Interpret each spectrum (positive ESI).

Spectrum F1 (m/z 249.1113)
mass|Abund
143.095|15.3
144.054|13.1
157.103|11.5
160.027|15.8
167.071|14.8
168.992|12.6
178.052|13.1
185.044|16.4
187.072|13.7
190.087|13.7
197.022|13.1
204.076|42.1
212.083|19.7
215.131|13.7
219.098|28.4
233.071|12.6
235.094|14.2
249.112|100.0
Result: The ion is C14H17O4+. This scan alone may not settle the call. Much of the strong signal is not assigned to this ion. Retention 165 s.

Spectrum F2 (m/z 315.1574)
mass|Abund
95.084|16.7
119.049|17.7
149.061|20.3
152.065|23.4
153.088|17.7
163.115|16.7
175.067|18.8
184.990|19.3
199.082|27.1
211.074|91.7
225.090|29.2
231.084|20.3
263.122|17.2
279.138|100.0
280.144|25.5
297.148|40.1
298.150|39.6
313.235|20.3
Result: Best ion formula, uncertain: C19H23O4+. Much of the strong signal is not assigned to this ion. Retention 166 s.

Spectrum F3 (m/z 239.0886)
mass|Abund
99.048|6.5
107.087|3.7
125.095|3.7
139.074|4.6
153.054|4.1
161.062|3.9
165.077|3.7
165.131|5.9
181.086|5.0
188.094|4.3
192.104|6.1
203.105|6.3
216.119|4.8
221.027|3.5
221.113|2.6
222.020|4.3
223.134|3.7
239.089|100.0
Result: Best ion formula, uncertain: C10H16NaO5+. Another ion of the same compound would help confirm this. Retention 168 s.

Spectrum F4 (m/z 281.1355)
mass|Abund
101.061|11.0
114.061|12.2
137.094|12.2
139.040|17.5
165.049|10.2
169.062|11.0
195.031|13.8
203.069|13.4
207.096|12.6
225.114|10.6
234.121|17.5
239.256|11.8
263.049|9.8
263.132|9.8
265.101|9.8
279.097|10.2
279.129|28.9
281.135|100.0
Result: Best ion formula, uncertain: C15H21O5+. This scan alone may not settle the call. Retention 168 s.

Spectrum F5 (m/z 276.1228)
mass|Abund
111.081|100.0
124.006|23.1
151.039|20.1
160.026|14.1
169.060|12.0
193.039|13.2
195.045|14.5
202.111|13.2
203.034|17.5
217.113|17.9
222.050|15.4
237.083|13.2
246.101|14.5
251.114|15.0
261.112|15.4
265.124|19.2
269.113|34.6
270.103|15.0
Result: Best ion formula, uncertain: C15H18NO4+. Much of the strong signal is not assigned to this ion. Retention 170 s.

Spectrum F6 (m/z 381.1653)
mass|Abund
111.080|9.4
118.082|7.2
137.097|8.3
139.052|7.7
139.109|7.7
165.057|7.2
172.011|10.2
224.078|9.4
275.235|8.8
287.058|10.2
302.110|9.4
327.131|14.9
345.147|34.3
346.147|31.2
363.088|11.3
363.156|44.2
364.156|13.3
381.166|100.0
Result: Neutral losses: H2O to 363.156, 2 H2O to 345.147, 3 H2O to 327.131. No formula scored well. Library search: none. Retention 170 s.

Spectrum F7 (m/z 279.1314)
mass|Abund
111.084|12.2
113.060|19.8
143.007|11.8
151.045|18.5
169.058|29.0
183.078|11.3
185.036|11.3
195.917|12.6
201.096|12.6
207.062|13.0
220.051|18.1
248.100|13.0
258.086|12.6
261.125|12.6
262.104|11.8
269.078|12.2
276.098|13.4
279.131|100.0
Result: The ion is C12H20N2NaO4+. Another ion of the same compound would help confirm this. Retention 171 s.

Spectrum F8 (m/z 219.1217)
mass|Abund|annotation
99.081|5.3|C6H11O+
109.101|7.5|C8H13+
113.059|100.0|C6H9O2+
114.070|5.3|
118.960|7.5|
121.941|2.5|
144.141|6.7|
155.104|10.1|
173.113|5.9|
180.005|8.7|
183.107|8.1|
190.049|12.0|
192.050|7.0|
201.113|10.1|C10H17O4+ (loss of H2O)
211.058|13.1|
Result: Best ion formula, uncertain: C10H19O5+. Estimated probability 0.63. Retention 172 s.

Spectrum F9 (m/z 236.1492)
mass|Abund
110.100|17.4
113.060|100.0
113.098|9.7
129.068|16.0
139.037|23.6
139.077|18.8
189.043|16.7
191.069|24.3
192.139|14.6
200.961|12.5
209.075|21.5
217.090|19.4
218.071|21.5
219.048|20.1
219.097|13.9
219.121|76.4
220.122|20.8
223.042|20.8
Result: The ion is C10H22NO5+. This scan alone may not settle the call. Retention 172 s.

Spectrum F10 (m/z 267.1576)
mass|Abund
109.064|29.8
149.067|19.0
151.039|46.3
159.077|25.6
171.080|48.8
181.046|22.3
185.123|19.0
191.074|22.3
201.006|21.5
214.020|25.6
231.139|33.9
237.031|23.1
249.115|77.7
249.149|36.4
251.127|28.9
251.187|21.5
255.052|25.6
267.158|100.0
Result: Best ion formula, uncertain: C15H23O4+. Much of the strong signal is not assigned to this ion. Retention 173 s.

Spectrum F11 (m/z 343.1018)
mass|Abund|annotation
123.043|4.7|C7H7O2+
127.038|7.9|C6H7O3+
129.053|5.5|
146.060|4.4|
155.068|10.7|
159.084|4.6|
163.078|6.4|
173.081|6.7|C8H13O4+
181.049|100.0|C9H9O4+
182.053|18.9|
191.055|4.6|C7H11O6+
195.140|4.4|
199.062|8.3|C9H11O5+
223.111|4.9|
237.028|4.3|
326.103|6.2|
341.195|6.9|
343.102|6.4|C15H19O9+ precursor
Result: Ion C15H19O9+, likely [M+H]+ of C15H18O9; structure open. Estimated probability 0.81. Retention 173 s.

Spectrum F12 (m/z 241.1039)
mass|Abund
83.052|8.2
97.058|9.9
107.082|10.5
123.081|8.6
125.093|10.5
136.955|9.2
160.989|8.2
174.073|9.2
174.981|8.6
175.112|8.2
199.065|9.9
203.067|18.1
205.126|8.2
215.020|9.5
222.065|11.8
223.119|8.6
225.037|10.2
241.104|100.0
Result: Best ion formula, uncertain: C10H18NaO5+. Another ion of the same compound would help confirm this. Retention 173 s.

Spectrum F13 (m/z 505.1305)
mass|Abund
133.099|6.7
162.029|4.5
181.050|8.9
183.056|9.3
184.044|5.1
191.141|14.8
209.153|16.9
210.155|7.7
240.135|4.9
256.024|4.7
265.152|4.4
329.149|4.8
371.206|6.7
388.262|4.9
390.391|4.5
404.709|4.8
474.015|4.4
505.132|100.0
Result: The ion is C22H26NaO12+. Another ion of the same compound would help confirm this. Retention 174 s.

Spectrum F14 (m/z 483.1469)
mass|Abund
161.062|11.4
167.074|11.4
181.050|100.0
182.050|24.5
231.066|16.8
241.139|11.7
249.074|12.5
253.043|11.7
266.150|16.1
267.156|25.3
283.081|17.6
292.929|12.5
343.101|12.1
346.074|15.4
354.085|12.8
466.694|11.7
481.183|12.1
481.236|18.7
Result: The ion is C22H27O12+. This scan alone may not settle the call. Retention 174 s.

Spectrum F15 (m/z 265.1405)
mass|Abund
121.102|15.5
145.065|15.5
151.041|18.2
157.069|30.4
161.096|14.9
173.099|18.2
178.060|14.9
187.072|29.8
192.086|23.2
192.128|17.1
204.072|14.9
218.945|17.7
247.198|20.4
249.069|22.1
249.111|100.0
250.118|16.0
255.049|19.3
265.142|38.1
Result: Best ion formula, uncertain: C13H22NaO4+. Another ion of the same compound would help confirm this. Retention 174 s.

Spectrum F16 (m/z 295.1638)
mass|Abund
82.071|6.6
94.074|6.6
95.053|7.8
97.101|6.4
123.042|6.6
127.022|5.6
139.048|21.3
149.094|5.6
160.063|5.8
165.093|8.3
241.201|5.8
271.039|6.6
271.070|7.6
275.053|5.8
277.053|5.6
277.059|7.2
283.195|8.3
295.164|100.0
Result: The ion is C15H23N2O4+. This scan alone may not settle the call. Retention 175 s.

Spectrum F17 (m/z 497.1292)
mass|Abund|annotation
109.062|9.2|
169.013|8.4|C7H5O5+
181.049|100.0|C9H9O4+
182.056|12.2|
183.053|10.7|
199.066|12.7|
234.076|8.9|
241.121|9.9|C16H17O2+
265.137|8.7|
267.162|13.9|
325.093|13.9|C15H17O8+
326.097|8.4|
328.083|12.9|
343.102|27.5|C15H19O9+
445.007|8.4|
476.972|12.2|
477.222|8.7|
495.194|13.4|
Result: Best ion formula, uncertain: C22H25O13+. Estimated probability 0.84. Retention 177 s.
Chance of each structure for C22H24O13 [M+H]+: COc1cc(C(=O)OCC2OC(Oc3ccc(O)c(C(=O)O)c3)C(O)C(O)C2O)cc(OC)c1O (0.06); COc1cc(C(=O)OCC2OC(Oc3cc(C(=O)O)ccc3O)C(O)C(O)C2O)cc(OC)c1O (0.04); not listed (0.90)

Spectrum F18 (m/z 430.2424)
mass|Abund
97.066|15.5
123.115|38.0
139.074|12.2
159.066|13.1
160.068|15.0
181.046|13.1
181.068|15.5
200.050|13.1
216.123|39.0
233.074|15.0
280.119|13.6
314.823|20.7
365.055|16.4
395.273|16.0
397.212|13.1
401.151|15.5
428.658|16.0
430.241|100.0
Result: Best ion formula, uncertain: C21H36NO8+. This scan alone may not settle the call. Much of the strong signal is not assigned to this ion. Retention 178 s.

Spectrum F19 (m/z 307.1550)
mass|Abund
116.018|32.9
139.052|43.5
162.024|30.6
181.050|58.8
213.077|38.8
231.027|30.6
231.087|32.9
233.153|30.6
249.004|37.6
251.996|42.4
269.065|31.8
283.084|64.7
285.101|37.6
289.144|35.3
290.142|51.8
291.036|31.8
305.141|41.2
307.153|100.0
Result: Neutral losses: H2O to 289.144, C2H2O3 to 233.153. No formula scored well. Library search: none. Retention 178 s.

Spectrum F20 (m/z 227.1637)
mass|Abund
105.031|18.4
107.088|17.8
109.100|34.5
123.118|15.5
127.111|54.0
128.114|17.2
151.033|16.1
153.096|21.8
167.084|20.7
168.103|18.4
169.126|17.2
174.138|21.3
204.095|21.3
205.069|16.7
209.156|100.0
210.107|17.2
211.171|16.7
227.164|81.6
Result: Best ion formula, uncertain: C13H23O3+. Retention 178 s.

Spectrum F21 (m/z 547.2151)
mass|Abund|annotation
150.133|9.1|
181.044|13.3|
217.107|8.1|
237.074|8.1|
245.117|7.9|
251.124|7.9|C12H20NaO4+
252.078|8.6|
267.155|43.5|C13H24NaO4+
268.160|10.1|
285.131|12.3|
301.091|13.1|
309.111|8.6|C17H18NaO4+
309.142|11.4|
337.107|12.8|
544.724|8.6|
545.222|8.9|
545.261|13.1|
547.216|100.0|C26H36NaO11+ precursor
Result: Best ion formula, uncertain: C26H36NaO11+. Another ion of the same compound would help confirm this. Estimated probability 0.68. Retention 180 s.

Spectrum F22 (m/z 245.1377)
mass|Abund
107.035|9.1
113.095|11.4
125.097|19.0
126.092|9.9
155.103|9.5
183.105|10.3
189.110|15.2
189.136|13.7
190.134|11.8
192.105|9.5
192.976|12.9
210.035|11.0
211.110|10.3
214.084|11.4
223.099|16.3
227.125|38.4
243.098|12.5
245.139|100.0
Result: Best ion formula, uncertain: C12H21O5+. This scan alone may not settle the call. Retention 181 s.

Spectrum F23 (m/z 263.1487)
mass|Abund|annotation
97.102|13.1|C7H13+
107.086|11.6|C8H11+
113.059|73.8|C6H9O2+
114.063|10.9|
121.107|10.2|
125.096|11.3|C8H13O+
135.076|10.2|
189.080|13.5|
189.114|69.8|C9H17O4+ (loss of C3H6O2)
190.137|17.1|
200.103|8.7|
214.087|14.6|
227.128|100.0|C12H19O4+ (loss of 2 H2O)
228.130|18.2|
245.140|91.7|C12H21O5+ (loss of H2O)
245.179|9.8|
246.141|23.6|
254.166|10.9|
Result: Ion C12H23O6+, likely [M+H]+ of C12H22O6; structure open. Estimated probability 0.73. Retention 181 s.

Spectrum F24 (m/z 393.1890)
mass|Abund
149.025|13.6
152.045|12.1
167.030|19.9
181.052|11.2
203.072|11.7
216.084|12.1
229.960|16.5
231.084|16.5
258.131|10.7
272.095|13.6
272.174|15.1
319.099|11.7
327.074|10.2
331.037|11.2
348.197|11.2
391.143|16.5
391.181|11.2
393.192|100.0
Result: Best ion formula, uncertain: C19H30NaO7+. Another ion of the same compound would help confirm this. Retention 182 s.

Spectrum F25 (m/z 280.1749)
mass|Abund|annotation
112.867|8.7|
113.060|100.0|C6H9O2+
114.064|22.1|
133.086|7.6|C6H13O3+
135.069|7.6|
176.901|9.4|
177.010|8.3|
189.100|8.3|
227.130|7.4|C12H19O4+ (loss of 2 H2O + NH3)
227.151|7.4|
228.034|7.4|
239.099|6.9|
251.083|7.4|
260.083|7.1|
262.094|7.6|
263.150|46.7|C12H23O6+ (loss of NH3)
264.153|7.4|
268.093|19.3|
Result: Best ion formula, uncertain: C12H26NO6+. This scan alone may not settle the call. Estimated probability 0.75. Retention 183 s.

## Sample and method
Species: Homo sapiens
MS platform: maXis
Material: skin swab, armpit
Clinical group: healthy
Time: Week 5
Method: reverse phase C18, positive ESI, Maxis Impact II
Dataset: Lululemon clothes study
